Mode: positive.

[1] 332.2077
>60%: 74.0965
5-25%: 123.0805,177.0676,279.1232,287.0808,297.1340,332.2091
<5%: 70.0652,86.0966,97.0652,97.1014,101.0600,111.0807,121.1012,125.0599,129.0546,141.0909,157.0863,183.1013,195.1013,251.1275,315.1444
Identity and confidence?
Ion formula C16H30NO6+; adduct and structure open. A better scan would help confirm this. Confidence 0.93. tR 3.3 min.
Assigned peaks: 97.0652 C6H9O+; 97.1014 C7H13+; 123.0805 C8H11O+; 332.2091 C16H30NO6+ (precursor)

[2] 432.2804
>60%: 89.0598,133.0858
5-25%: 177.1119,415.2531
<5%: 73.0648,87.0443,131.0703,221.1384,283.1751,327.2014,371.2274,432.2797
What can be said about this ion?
[M+NH4]+ of C18H38O10, probably Nonaethylene glycol, OCCOCCOCCOCCOCCOCCOCCOCCOCCO. Class: Organooxygen compounds. Confidence 0.88. tR 3.3 min.
Structure candidates for C18H38O10 [M+NH4]+, most likely first: Nonaethylene glycol, OCCOCCOCCOCCOCCOCCOCCOCCOCCO: 0.88; not listed: 0.12
Assigned peaks: 87.0443 C4H7O2+; 89.0598 C4H9O2+; 133.0858 C6H13O3+; 177.1119 C8H17O4+; 415.2531 C18H39O10+ loss of NH3; 432.2797 C18H42NO10+ (precursor)

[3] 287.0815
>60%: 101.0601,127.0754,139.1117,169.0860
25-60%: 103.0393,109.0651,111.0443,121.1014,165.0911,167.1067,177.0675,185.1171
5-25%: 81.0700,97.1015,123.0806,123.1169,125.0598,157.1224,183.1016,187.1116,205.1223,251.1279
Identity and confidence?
Ion formula probably C9H21O6P2+. A better scan would help confirm this. Confidence 0.73. tR 3.3 min.
Structure candidates for C9H20O6P2 [M+H]+, most likely first: CCC1(COP(C)(=O)OC)COP(C)(=O)OC1: 0.24; CCC1(COP(C)(=O)CO)COP(C)(=O)OC1: 0.10; COP1(=O)OC(C)(P(=O)(OC)OC)CC1(C)C: 0.04; not listed: 0.62
Assigned peaks: 81.0700 C6H9+; 97.1015 C7H13+; 101.0601 C5H9O2+; 103.0393 C4H7O3+; 109.0651 C7H9O+; 111.0443 C6H7O2+; 121.1014 C9H13+; 123.0806 C8H11O+; 123.1169 C9H15+; 125.0598 C7H9O2+; 127.0754 C7H11O2+; 139.1117 C9H15O+; 157.1224 C9H17O2+; 169.0860 C9H13O3+; 177.0675 C7H14O3P+

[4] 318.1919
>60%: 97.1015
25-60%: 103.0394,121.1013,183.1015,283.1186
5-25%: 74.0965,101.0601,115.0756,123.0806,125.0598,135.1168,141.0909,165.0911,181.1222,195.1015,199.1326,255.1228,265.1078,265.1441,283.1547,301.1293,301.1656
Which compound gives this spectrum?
Ion formula probably C15H28NO6+. Confidence 0.89. tR 3.3 min.
Assigned peaks: 97.1015 C7H13+; 101.0601 C5H9O2+; 103.0394 C4H7O3+; 115.0756 C6H11O2+; 121.1013 C9H13+; 123.0806 C8H11O+; 125.0598 C7H9O2+; 135.1168 C10H15+; 141.0909 C8H13O2+; 165.0911 C10H13O2+; 181.1222 C11H17O2+; 183.1015 C10H15O3+; 199.1326 C11H19O3+; 255.1228 C13H19O5+ loss of C2H9NO; 265.1441 C15H21O4+ loss of 2 H2O + NH3; 283.1547 C15H23O5+ loss of H2O + NH3; 301.1656 C15H25O6+ loss of NH3

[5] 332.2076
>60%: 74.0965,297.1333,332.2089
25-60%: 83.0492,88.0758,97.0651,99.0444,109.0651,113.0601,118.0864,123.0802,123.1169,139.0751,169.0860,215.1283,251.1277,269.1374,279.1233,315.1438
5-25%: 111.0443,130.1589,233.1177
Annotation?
Ion formula C16H30NO6+; adduct and structure open. A better scan would help confirm this. Confidence 0.95. tR 3.4 min.
Assigned peaks: 83.0492 C5H7O+; 97.0651 C6H9O+; 99.0444 C5H7O2+; 109.0651 C7H9O+; 111.0443 C6H7O2+; 113.0601 C6H9O2+; 123.0802 C8H11O+; 123.1169 C9H15+; 139.0751 C8H11O2+; 169.0860 C9H13O3+; 215.1283 C11H19O4+; 233.1177 C14H17O3+ loss of C2H13NO3; 251.1277 C14H19O4+ loss of C2H11NO2; 269.1374 C14H21O5+ loss of C2H9NO; 332.2089 C16H30NO6+ (precursor)

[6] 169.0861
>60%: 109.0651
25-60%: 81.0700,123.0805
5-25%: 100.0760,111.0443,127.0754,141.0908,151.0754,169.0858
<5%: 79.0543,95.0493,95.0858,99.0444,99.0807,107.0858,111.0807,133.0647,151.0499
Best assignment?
Ion C9H13O3+, likely [M+H]+ of C9H12O3; structure open. Confidence 0.82. tR 3.4 min.
Structure candidates for C9H12O3 [M+H]+, most likely first: 3-methyl-2-(3-oxobutyl)-2H-furan-5-one, CC(=O)CCC1OC(=O)C=C1C: 0.14; 3,5-dimethyl-5-(2-oxopropyl)furan-2-one, CC(=O)CC1(C)C=C(C)C(=O)O1: 0.14; CC(=O)CCC1=C(C)COC1=O (in silico): 0.05; not listed: 0.67
Assigned peaks: 79.0543 C6H7+ loss of C3H6O3; 81.0700 C6H9+ loss of C3H4O3; 109.0651 C7H9O+ loss of C2H4O2; 111.0443 C6H7O2+ loss of C3H6O; 123.0805 C8H11O+ loss of CH2O2; 127.0754 C7H11O2+ loss of C2H2O; 141.0908 C8H13O2+ loss of CO; 151.0754 C9H11O2+ loss of H2O; 169.0858 C9H13O3+ (precursor)

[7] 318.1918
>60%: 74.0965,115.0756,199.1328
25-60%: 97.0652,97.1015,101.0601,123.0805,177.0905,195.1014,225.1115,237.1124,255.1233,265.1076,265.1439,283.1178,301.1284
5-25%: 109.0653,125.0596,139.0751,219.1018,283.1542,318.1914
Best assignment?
Ion formula C15H28NO6+; adduct and structure open. A better scan would help confirm this. Confidence 0.96. tR 3.4 min.
Assigned peaks: 97.0652 C6H9O+; 97.1015 C7H13+; 101.0601 C5H9O2+; 109.0653 C7H9O+; 115.0756 C6H11O2+; 123.0805 C8H11O+; 125.0596 C7H9O2+; 139.0751 C8H11O2+; 199.1328 C11H19O3+; 219.1018 C13H15O3+ loss of C2H13NO3; 225.1115 C12H17O4+ loss of C3H11NO2; 237.1124 C13H17O4+ loss of C2H11NO2; 255.1233 C13H19O5+ loss of C2H9NO; 265.1439 C15H21O4+ loss of 2 H2O + NH3; 283.1542 C15H23O5+ loss of H2O + NH3; 318.1914 C15H28NO6+ (precursor)

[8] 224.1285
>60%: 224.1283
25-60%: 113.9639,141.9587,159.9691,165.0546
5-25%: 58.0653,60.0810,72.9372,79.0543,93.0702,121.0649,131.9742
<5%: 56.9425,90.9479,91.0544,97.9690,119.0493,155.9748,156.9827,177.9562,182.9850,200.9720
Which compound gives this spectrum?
Ion formula C12H18NO3+; adduct and structure open. A better scan would help confirm this. tR 3.6 min.

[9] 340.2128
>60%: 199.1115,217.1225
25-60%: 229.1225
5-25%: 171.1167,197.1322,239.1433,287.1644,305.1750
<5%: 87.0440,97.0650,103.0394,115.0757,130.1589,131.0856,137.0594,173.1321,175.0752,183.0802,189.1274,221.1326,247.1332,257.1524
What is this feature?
Ion formula probably C18H30NO5+. Much of the strong signal is not assigned to this ion. tR 3.6 min.

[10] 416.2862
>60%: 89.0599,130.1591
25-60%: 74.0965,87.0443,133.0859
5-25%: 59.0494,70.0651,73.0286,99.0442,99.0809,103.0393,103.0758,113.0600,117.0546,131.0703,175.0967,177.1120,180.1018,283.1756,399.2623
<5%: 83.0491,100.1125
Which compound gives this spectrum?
Ion formula probably C18H42NO9+. Confidence 0.75. tR 3.6 min.
Assigned peaks: 59.0494 C3H7O+; 73.0286 C3H5O2+; 83.0491 C5H7O+; 87.0443 C4H7O2+; 89.0599 C4H9O2+; 99.0442 C5H7O2+; 99.0809 C6H11O+; 103.0393 C4H7O3+; 103.0758 C5H11O2+; 113.0600 C6H9O2+; 117.0546 C5H9O3+; 131.0703 C6H11O3+; 133.0859 C6H13O3+; 175.0967 C8H15O4+; 177.1120 C8H17O4+; 180.1018 C10H14NO2+; 283.1756 C12H27O7+

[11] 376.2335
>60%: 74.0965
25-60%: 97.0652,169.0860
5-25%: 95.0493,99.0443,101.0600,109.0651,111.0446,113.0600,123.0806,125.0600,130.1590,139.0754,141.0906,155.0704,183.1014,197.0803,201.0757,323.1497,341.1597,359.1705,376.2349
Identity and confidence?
Ion formula probably C18H34NO7+. Confidence 0.76. tR 3.7 min.
Assigned peaks: 95.0493 C6H7O+; 97.0652 C6H9O+; 99.0443 C5H7O2+; 101.0600 C5H9O2+; 109.0651 C7H9O+; 111.0446 C6H7O2+; 113.0600 C6H9O2+; 123.0806 C8H11O+; 125.0600 C7H9O2+; 139.0754 C8H11O2+; 141.0906 C8H13O2+; 155.0704 C8H11O3+; 169.0860 C9H13O3+; 183.1014 C10H15O3+; 197.0803 C10H13O4+; 201.0757 C9H13O5+; 376.2349 C18H34NO7+ (precursor)

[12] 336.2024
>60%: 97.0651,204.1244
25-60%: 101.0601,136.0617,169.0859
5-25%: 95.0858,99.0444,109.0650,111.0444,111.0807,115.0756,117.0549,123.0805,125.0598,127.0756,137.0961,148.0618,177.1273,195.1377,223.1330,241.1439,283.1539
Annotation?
Ion C15H30NO7+, likely [M+NH4]+ of C15H26O7; structure open. Confidence 0.81. tR 3.7 min.
Assigned peaks: 95.0858 C7H11+; 97.0651 C6H9O+; 99.0444 C5H7O2+; 101.0601 C5H9O2+; 109.0650 C7H9O+; 111.0444 C6H7O2+; 111.0807 C7H11O+; 115.0756 C6H11O2+; 117.0549 C5H9O3+; 123.0805 C8H11O+; 125.0598 C7H9O2+; 127.0756 C7H11O2+; 137.0961 C9H13O+; 169.0859 C9H13O3+; 177.1273 C12H17O+; 195.1377 C12H19O2+; 223.1330 C13H19O3+; 241.1439 C13H21O4+ loss of C2H9NO3; 283.1539 C15H23O5+ loss of 2 H2O + NH3

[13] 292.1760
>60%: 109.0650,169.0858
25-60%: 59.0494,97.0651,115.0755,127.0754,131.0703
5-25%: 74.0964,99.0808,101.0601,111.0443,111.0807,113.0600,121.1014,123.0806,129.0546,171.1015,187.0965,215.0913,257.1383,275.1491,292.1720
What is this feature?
Ion C13H26NO6+, likely [M+NH4]+ of C13H22O6; structure open. Confidence 0.91. tR 3.8 min.
Assigned peaks: 59.0494 C3H7O+; 97.0651 C6H9O+; 99.0808 C6H11O+; 101.0601 C5H9O2+; 109.0650 C7H9O+; 111.0443 C6H7O2+; 111.0807 C7H11O+; 113.0600 C6H9O2+; 115.0755 C6H11O2+; 121.1014 C9H13+; 123.0806 C8H11O+; 127.0754 C7H11O2+; 129.0546 C6H9O3+; 131.0703 C6H11O3+; 171.1015 C9H15O3+; 187.0965 C9H15O4+; 215.0913 C10H15O5+ loss of C3H11NO; 257.1383 C13H21O5+ loss of H2O + NH3; 275.1491 C13H23O6+ loss of NH3

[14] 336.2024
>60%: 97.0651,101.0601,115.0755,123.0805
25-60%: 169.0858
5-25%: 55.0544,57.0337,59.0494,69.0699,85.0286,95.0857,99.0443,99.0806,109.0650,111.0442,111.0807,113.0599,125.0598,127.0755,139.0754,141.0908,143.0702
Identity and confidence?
Ion C15H30NO7+, likely [M+NH4]+ of C15H26O7; structure open. Confidence 0.89. tR 4.1 min.
Assigned peaks: 55.0544 C4H7+; 57.0337 C3H5O+; 59.0494 C3H7O+; 69.0699 C5H9+; 85.0286 C4H5O2+; 95.0857 C7H11+; 97.0651 C6H9O+; 99.0443 C5H7O2+; 99.0806 C6H11O+; 101.0601 C5H9O2+; 109.0650 C7H9O+; 111.0442 C6H7O2+; 111.0807 C7H11O+; 113.0599 C6H9O2+; 115.0755 C6H11O2+; 123.0805 C8H11O+; 125.0598 C7H9O2+; 127.0755 C7H11O2+; 139.0754 C8H11O2+; 141.0908 C8H13O2+; 143.0702 C7H11O3+; 169.0858 C9H13O3+

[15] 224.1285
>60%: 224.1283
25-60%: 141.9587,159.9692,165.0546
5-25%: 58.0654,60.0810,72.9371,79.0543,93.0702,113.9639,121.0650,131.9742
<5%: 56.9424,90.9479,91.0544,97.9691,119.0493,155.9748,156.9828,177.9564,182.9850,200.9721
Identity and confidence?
Ion formula C12H18NO3+; adduct and structure open. A better scan would help confirm this. tR 4.4 min.

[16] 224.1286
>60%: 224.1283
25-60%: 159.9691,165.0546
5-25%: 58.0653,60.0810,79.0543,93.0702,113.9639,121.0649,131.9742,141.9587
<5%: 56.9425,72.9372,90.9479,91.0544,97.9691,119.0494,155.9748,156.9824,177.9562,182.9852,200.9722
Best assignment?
Ion formula C12H18NO3+; adduct and structure open. A better scan would help confirm this. Confidence 0.98. tR 4.5 min.
Assigned peaks: 58.0653 C3H8N+; 60.0810 C3H10N+; 79.0543 C6H7+; 91.0544 C7H7+; 93.0702 C7H9+; 119.0494 C8H7O+; 121.0649 C8H9O+; 165.0546 C9H9O3+ loss of C3H9N; 224.1283 C12H18NO3+ (precursor)

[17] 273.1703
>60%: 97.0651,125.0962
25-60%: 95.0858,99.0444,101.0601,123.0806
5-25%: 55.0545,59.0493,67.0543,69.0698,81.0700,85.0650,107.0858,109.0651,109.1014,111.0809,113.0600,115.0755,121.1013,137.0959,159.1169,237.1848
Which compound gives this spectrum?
Ion C14H25O5+, likely [M+H]+ of C14H24O5; structure open. A better scan would help confirm this. Confidence 0.81. tR 4.5 min.
Assigned peaks: 55.0545 C4H7+; 59.0493 C3H7O+; 67.0543 C5H7+; 69.0698 C5H9+; 81.0700 C6H9+; 85.0650 C5H9O+; 95.0858 C7H11+; 97.0651 C6H9O+; 99.0444 C5H7O2+; 101.0601 C5H9O2+; 107.0858 C8H11+; 109.0651 C7H9O+; 109.1014 C8H13+; 111.0809 C7H11O+; 113.0600 C6H9O2+; 115.0755 C6H11O2+; 121.1013 C9H13+; 123.0806 C8H11O+; 125.0962 C8H13O+; 137.0959 C9H13O+; 159.1169 C12H15+

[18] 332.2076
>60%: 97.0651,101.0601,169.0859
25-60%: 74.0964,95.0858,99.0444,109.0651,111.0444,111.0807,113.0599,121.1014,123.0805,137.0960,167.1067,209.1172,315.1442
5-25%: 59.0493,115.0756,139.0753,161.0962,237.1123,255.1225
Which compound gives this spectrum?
Ion formula probably C16H30NO6+. A better scan would help confirm this. Confidence 0.76. tR 4.6 min.
Assigned peaks: 59.0493 C3H7O+; 95.0858 C7H11+; 97.0651 C6H9O+; 99.0444 C5H7O2+; 101.0601 C5H9O2+; 109.0651 C7H9O+; 111.0444 C6H7O2+; 111.0807 C7H11O+; 113.0599 C6H9O2+; 115.0756 C6H11O2+; 121.1014 C9H13+; 123.0805 C8H11O+; 137.0960 C9H13O+; 139.0753 C8H11O2+; 161.0962 C11H13O+; 167.1067 C10H15O2+; 169.0859 C9H13O3+; 237.1123 C13H17O4+ loss of C3H13NO2; 255.1225 C13H19O5+ loss of C3H11NO

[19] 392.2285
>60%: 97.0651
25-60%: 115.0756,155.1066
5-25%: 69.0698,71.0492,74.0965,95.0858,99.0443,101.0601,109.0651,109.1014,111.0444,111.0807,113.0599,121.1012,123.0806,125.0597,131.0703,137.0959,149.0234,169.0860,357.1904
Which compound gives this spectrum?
Ion formula probably C18H34NO8+. Confidence 0.64. tR 4.6 min.
Assigned peaks: 69.0698 C5H9+; 71.0492 C4H7O+; 95.0858 C7H11+; 97.0651 C6H9O+; 99.0443 C5H7O2+; 101.0601 C5H9O2+; 109.0651 C7H9O+; 109.1014 C8H13+; 111.0444 C6H7O2+; 111.0807 C7H11O+; 113.0599 C6H9O2+; 115.0756 C6H11O2+; 121.1012 C9H13+; 123.0806 C8H11O+; 125.0597 C7H9O2+; 131.0703 C6H11O3+; 137.0959 C9H13O+; 149.0234 C8H5O3+; 155.1066 C9H15O2+; 169.0860 C9H13O3+; 357.1904 C18H29O7+ loss of H2O + NH3

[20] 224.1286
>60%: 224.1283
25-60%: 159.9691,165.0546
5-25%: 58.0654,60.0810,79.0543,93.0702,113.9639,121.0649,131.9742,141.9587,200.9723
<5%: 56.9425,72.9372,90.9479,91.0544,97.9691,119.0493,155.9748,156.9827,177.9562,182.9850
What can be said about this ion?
Ion formula C12H18NO3+; adduct and structure open. A better scan would help confirm this. tR 4.6 min.

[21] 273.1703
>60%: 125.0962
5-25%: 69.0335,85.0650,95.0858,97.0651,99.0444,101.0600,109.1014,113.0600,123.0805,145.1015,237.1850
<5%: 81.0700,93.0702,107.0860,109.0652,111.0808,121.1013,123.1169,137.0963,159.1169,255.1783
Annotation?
Ion C14H25O5+, likely [M+H]+ of C14H24O5; structure open. A better scan would help confirm this. Confidence 0.81. tR 4.6 min.
Assigned peaks: 69.0335 C4H5O+; 85.0650 C5H9O+; 93.0702 C7H9+; 95.0858 C7H11+; 97.0651 C6H9O+; 99.0444 C5H7O2+; 101.0600 C5H9O2+; 107.0860 C8H11+; 109.1014 C8H13+; 113.0600 C6H9O2+; 123.0805 C8H11O+; 125.0962 C8H13O+; 137.0963 C9H13O+; 145.1015 C11H13+

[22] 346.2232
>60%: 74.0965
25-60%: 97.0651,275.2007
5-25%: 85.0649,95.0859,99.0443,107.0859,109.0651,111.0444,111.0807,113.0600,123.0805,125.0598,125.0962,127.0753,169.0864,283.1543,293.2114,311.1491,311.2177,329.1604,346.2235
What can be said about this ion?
Ion formula probably C17H32NO6+. A better scan would help confirm this. Confidence 0.78. tR 4.7 min.
Assigned peaks: 85.0649 C5H9O+; 95.0859 C7H11+; 97.0651 C6H9O+; 99.0443 C5H7O2+; 107.0859 C8H11+; 109.0651 C7H9O+; 111.0444 C6H7O2+; 111.0807 C7H11O+; 113.0600 C6H9O2+; 123.0805 C8H11O+; 125.0598 C7H9O2+; 125.0962 C8H13O+; 127.0753 C7H11O2+; 169.0864 C9H13O3+; 283.1543 C15H23O5+ loss of C2H9NO; 346.2235 C17H32NO6+ (precursor)

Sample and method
Source given for the study: Cyanobacteria
Mass spectrometer: Q Exactive
Study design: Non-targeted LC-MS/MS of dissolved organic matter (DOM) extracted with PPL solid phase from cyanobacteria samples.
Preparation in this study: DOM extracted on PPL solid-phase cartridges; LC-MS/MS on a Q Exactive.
Extract: PPL solid phase extraction
Material: dissolved organic matter PPL extract
Title: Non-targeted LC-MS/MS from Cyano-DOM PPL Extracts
